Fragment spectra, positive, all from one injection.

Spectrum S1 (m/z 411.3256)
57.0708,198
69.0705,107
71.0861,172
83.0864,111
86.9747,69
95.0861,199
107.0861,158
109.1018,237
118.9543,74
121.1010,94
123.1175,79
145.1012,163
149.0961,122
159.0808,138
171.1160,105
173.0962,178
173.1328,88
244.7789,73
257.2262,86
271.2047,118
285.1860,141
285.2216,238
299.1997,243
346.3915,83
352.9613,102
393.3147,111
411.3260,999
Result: Composition C28H43O2+; not identified further. (p = 0.98). RT 424 s.
Annotated peaks: 411.3260 precursor | 393.3147 C28H41O+ (H2O lost) | 285.2216 C20H29O+ | 285.1860 C19H25O2+ | 257.2262 C19H29+ | 173.1328 C13H17+ | 173.0962 C12H13O+ | 159.0808 C11H11O+ | 149.0961 C10H13O+ | 145.1012 C11H13+ | 123.1175 C9H15+ | 121.1010 C9H13+ | 109.1018 C8H13+ | 107.0861 C8H11+ | 95.0861 C7H11+ | 83.0864 C6H11+ | 71.0861 C5H11+ | 69.0705 C5H9+ | 57.0708 C4H9+

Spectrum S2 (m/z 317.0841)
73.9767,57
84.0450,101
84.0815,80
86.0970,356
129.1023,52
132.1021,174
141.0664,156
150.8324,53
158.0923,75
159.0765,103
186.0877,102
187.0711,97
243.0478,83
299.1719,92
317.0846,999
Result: By mass alone: 159.0765 C6H11N2O3+, 158.0923 C6H12N3O2+, 86.0970 C5H12N+, 84.0815 C5H10N+, 84.0450 C4H6NO+. Commonly read as 86.0970 (leucine or isoleucine immonium), 84.0815 (lysine or pipecolate immonium), 84.0450 (glutamate or glutamine fragment), though other structures fit. Formula: undetermined. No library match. RT 48 s.

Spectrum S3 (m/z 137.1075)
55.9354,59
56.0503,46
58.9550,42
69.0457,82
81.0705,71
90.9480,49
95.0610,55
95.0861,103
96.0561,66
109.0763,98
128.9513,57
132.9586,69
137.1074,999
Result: Likely formula C8H12N2 ([M+H]+, ion C8H13N2+). (p = 0.81). RT 541 s.
Annotated peaks: 137.1074 precursor | 109.0763 C6H9N2+ (C2H4 lost) | 95.0861 C7H11+ (CH2N2 lost) | 95.0610 C5H7N2+ (C3H6 lost) | 81.0705 C6H9+ (C2H4N2 lost) | 69.0457 C3H5N2+ (C5H8 lost) | 56.0503 C3H6N+ (C5H7N lost)

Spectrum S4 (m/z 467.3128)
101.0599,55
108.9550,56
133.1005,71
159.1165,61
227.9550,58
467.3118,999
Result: Ion formula probably C28H44NaO4+. This ion alone may not settle the call. (p = 0.70). RT 304 s.
Annotated peaks: 467.3118 precursor | 159.1165 C12H15+ | 133.1005 C10H13+ | 101.0599 C5H9O2+

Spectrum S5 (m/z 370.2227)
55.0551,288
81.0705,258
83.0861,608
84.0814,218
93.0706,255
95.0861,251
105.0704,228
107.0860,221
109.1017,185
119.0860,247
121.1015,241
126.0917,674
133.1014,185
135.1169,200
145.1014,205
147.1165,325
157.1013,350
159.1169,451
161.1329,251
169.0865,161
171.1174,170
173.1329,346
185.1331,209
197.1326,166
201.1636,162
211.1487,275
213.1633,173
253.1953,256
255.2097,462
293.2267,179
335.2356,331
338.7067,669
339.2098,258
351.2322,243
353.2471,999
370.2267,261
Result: By mass alone: 173.1329 C13H17+, 169.0865 C9H13O3+, 161.1329 C12H17+, 159.1169 C12H15+, 157.1013 C12H13+, 147.1165 C11H15+, 145.1014 C11H13+, 135.1169 C10H15+, 133.1014 C10H13+, 126.0917 C7H12NO+, 121.1015 C9H13+, 119.0860 C9H11+, 109.1017 C8H13+, 107.0860 C8H11+, 105.0704 C8H9+, 95.0861 C7H11+, 93.0706 C7H9+, 84.0814 C5H10N+, 83.0861 C6H11+, 81.0705 C6H9+. Commonly read as 84.0814 (lysine or pipecolate immonium), though other structures fit. Formula: undetermined. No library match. RT 226 s.

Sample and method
Species: Rattus norvegicus
Instrument: Q Exactive
Study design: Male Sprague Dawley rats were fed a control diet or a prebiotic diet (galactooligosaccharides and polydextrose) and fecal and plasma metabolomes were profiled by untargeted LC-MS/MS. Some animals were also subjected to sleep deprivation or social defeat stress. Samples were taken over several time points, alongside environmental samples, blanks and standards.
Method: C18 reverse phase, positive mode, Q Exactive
Time: time point 4
Extract: methanol-water methanol-water (1:1)
Treatment: control diet
Sleep: sleep deprivation
Strain: Sprague Dawley
Material: feces
Latitude and longitude as deposited: 42.06 N, 87.67 W
Dataset: ONR Primary - Stool and Plasma
Repository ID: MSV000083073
